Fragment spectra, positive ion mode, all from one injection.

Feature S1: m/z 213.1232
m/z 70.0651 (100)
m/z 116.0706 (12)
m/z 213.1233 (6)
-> [M+H]+ of C10H16N2O3; a weak lead is Pro-Pro, O=C(O)C1CCCN1C(=O)C1CCCN1 or something close to it. Likely class: Carboxylic acids and derivatives. (p = 0.60). RT = 7.4 min CE 50.
Assigned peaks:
- m/z 70.0651 C4H8N+
- m/z 116.0706 C5H10NO2+
- m/z 213.1233 C10H17N2O3+ (precursor)
Candidates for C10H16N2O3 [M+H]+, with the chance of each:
- Pro-Pro, O=C(O)C1CCCN1C(=O)C1CCCN1 (0.60)
- none of these (0.40)

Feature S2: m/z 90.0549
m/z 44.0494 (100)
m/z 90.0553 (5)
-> Ion C3H8NO2+, likely [M+H]+ of C3H7NO2; structure open. (p = 0.84). RT = 7.5 min CE 50.
Assigned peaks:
- m/z 44.0494 C2H6N+
- m/z 90.0553 C3H8NO2+ (precursor)
Candidates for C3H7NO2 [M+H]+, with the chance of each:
- Sarcosine, CNCC(=O)O (0.37)
- none of these (0.63)

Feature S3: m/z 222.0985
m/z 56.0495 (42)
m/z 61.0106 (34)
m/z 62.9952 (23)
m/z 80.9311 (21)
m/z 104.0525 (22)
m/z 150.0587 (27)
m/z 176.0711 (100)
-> Ion C8H17N2O3S+, likely [M+H]+ of C8H16N2O3S; structure open. Likely class: Carboxylic acids and derivatives. The selected precursor is its M+1 isotope peak. (p = 0.86). RT = 7.4 min CE 50.

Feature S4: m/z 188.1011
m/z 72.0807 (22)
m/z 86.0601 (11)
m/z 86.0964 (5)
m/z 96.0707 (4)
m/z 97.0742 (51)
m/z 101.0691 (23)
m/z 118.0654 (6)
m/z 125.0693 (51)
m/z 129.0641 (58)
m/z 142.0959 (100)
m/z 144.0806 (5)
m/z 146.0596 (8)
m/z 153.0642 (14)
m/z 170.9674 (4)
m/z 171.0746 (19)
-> Losses from the precursor: NH3 to 171.0746, H2O + NH3 to 153.0642, CH2O2 to 142.0959. Fragments with one fitting formula: 86.0601 C4H8NO+, 72.0807 C4H10N+. No formula scored well. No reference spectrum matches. RT = 7.4 min CE 50.

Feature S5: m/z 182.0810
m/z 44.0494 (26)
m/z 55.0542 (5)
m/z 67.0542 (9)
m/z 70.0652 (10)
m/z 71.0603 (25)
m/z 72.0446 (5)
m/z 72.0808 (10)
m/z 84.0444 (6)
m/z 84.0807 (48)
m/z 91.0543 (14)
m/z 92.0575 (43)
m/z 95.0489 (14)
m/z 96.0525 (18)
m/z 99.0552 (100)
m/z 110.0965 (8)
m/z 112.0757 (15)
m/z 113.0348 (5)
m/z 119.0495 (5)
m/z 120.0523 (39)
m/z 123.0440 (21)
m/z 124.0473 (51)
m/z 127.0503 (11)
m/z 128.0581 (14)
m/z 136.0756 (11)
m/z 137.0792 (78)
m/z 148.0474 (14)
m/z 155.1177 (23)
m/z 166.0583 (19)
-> The ion is C9H12NO3+. Possibly formed in the source. Much of the strong signal is not assigned to this ion. RT = 7.4 min CE 50.

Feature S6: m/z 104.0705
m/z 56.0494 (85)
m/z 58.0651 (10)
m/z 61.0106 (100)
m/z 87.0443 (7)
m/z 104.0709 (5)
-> Ion C4H10NO2+, likely [M+H]+ of C4H9NO2; structure open. Much of the strong signal is not assigned to this ion. RT = 7.4 min CE 50.

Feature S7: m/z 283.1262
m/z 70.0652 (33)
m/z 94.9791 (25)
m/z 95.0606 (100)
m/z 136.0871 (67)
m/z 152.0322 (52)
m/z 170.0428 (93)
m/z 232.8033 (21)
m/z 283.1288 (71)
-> Fragments with one fitting formula: 136.0871 C7H10N3+, 95.0606 C5H7N2+, 70.0652 C4H8N+. No formula scored well. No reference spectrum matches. RT = 7.4 min CE 50.

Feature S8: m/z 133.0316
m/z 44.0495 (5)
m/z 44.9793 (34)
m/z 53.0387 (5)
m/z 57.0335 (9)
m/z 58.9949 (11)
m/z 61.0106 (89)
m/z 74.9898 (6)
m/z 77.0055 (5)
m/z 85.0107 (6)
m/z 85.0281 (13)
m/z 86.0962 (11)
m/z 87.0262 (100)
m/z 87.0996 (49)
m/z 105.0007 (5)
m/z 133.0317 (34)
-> Losses from the precursor: CH2O2 to 87.0262, CH4S to 85.0281. Fragments with one fitting formula: 85.0281 C4H5O2+, 57.0335 C3H5O+, 53.0387 C4H5+. No formula scored well. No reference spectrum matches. RT = 7.4 min CE 50.

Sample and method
Acquired on: Thermo Orbitrap Exploris 240
Run type: pooled QC
Run details: material: Bacterial cells
Title: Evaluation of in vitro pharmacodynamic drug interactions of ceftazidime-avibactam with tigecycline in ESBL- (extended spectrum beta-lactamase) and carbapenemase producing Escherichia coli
